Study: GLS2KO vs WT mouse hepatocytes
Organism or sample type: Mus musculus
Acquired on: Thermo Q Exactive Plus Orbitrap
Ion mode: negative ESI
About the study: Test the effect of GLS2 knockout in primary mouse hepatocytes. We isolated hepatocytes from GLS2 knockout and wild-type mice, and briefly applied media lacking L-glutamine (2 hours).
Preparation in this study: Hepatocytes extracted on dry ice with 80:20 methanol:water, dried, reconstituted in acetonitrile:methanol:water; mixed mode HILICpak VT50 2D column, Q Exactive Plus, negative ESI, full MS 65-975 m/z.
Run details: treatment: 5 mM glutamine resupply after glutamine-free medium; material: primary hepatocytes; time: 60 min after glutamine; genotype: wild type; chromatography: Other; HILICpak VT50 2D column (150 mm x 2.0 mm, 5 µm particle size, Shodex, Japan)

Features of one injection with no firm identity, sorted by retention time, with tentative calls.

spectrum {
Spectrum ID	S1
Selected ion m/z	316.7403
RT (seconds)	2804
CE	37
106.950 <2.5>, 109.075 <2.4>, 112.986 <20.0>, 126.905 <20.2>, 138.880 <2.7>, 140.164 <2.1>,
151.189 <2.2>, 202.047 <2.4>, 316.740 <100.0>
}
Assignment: Likely inorganic or metal-containing ion.

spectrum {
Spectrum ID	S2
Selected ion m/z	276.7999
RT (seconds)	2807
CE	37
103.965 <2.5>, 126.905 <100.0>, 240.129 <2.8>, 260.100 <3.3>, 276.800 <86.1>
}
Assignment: Likely inorganic or metal-containing ion.

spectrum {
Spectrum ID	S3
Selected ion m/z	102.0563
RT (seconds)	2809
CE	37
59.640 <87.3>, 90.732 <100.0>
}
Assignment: The ion is C4H8NO2-. This scan alone may not settle the call. Some main peaks are unassigned, so the spectrum may be mixed.
